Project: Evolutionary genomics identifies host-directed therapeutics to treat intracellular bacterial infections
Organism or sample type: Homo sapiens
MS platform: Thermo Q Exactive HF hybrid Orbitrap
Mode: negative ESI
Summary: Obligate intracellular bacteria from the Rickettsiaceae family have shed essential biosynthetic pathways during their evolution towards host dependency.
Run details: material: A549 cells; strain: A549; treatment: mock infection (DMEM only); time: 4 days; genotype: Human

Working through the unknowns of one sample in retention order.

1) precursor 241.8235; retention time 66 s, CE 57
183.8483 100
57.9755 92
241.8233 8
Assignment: Reads as inorganic or metal-containing ion. A better scan would help confirm this. (p = 0.78)

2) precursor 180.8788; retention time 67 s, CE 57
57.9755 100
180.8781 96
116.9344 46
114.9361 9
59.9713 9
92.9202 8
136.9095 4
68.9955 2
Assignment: Reads as inorganic or metal-containing ion. (p = 0.80)

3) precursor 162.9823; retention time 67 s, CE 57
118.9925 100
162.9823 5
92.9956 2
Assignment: [M-H]- of C3HF5O2, probably PFPrA, O=C(O)C(F)(F)C(F)(F)F. A better scan would help confirm this. (p = 0.78).
Ranked candidates for C3HF5O2 [M-H]-: PFPrA, O=C(O)C(F)(F)C(F)(F)F: 0.78; none of these: 0.22
Peaks: 162.9823 precursor; 118.9925 C2F5- loss of CO2

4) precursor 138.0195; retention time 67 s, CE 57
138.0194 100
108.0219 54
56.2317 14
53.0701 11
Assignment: The ion is C6H4NO3-. A better scan would help confirm this.

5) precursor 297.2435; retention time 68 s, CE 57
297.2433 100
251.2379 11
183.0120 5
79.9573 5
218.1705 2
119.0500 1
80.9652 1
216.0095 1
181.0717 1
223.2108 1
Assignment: The ion is C18H33O3-.

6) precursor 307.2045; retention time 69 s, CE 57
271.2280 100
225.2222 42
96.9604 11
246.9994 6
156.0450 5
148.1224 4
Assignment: [M+Cl]- of C16H32O3; a weak lead is hydroxyhexadecanoate, CCCCCCCCCCCCCCC(O)C(=O)O or something close to it. (p = 0.55).
Ranked candidates for C16H32O3 [M+Cl]-: hydroxyhexadecanoate, CCCCCCCCCCCCCCC(O)C(=O)O: 0.28; 7-hydroxyhexadecanoic acid, CCCCCCCCCC(O)CCCCCC(=O)O: 0.09; 16-hydroxypalmitic acid, O=C(O)CCCCCCCCCCCCCCCO: 0.09; none of these: 0.54
Peaks: 271.2280 C16H31O3- loss of HCl; 225.2222 C15H29O- loss of CH3ClO2

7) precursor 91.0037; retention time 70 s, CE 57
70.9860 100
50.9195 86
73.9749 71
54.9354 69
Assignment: Best ion formula, uncertain: C2H3O4-. A better scan would help confirm this. Much of the strong signal is not assigned to this ion.

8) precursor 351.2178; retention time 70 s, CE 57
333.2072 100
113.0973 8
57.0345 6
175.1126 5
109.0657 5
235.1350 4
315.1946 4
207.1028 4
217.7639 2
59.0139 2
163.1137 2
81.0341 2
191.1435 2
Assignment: Tentatively 13,14-dihydro-15-keto Prostaglandin D2, CCCCCC(=O)CCC1C(=O)CC(O)C1CC=CCCCC(=O)O (C20H32O5, [M-H]-). (p = 0.58).
Ranked candidates for C20H32O5 [M-H]-: 13,14-dihydro-15-keto Prostaglandin D2, CCCCCC(=O)CCC1C(=O)CC(O)C1CC=CCCCC(=O)O: 0.58; none of these: 0.42
Peaks: 333.2072 C20H29O4- loss of H2O; 175.1126 C12H15O- loss of C8H16O4; 113.0973 C7H13O-; 109.0657 C7H9O-; 57.0345 C3H5O-

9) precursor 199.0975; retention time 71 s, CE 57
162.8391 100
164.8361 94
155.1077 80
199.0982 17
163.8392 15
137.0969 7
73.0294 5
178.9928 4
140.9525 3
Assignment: Ion C10H15O4-, likely [M-H]- of C10H16O4; structure open. Much of the strong signal is not assigned to this ion.

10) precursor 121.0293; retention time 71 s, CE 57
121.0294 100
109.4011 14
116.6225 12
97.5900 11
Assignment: Best ion formula, uncertain: C7H5O2-. A better scan would help confirm this.

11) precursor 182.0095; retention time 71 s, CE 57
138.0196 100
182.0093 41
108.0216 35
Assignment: [M-H]- of C7H5NO5; a weak lead is 5-Nitrosalicylic acid, O=C(O)c1cc([N+](=O)[O-])ccc1O or something close to it. (p = 0.57).
Ranked candidates for C7H5NO5 [M-H]-: 5-Nitrosalicylic acid, O=C(O)c1cc([N+](=O)[O-])ccc1O: 0.26; 2-hydroxy-4-nitrobenzoic acid, O=C(O)c1ccc([N+](=O)[O-])cc1O: 0.04; 4-hydroxy-3-nitrobenzoic acid, O=C(O)c1ccc(O)c([N+](=O)[O-])c1: 0.03; none of these: 0.67
Peaks: 182.0093 precursor; 138.0196 C6H4NO3- loss of CO2; 108.0216 C6H4O2-•

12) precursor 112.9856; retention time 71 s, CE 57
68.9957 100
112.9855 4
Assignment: Ion C2F3O2-, likely [M-H]- of C2HF3O2; structure open. A better scan would help confirm this. (p = 0.91).
Ranked candidates for C2HF3O2 [M-H]-: Trifluoroacetic acid, O=C(O)C(F)(F)F: 0.42; 2,2-difluoro-2-hydroxyacetyl fluoride, O=C(F)C(O)(F)F: 0.12; fluoro 2,2-difluoroacetate, O=C(OF)C(F)F: 0.03; none of these: 0.43
Peaks: 112.9855 precursor; 68.9957 CF3- loss of CO2

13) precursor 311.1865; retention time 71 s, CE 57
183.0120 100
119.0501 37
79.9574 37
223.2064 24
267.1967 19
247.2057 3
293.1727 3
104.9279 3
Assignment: Ion C17H27O5-, likely [M-H]- of C17H28O5; structure open. The spectrum may be mixed.

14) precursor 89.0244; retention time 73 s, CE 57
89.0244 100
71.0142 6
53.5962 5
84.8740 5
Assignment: The ion is C3H5O3-. A better scan would help confirm this.

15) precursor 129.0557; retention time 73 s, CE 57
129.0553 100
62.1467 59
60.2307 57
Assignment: Best ion formula, uncertain: C6H9O3-. A better scan would help confirm this.

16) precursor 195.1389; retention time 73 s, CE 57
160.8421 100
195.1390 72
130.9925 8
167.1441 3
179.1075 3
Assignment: Best ion formula, uncertain: C12H19O2-. A better scan would help confirm this. Much of the strong signal is not assigned to this ion.
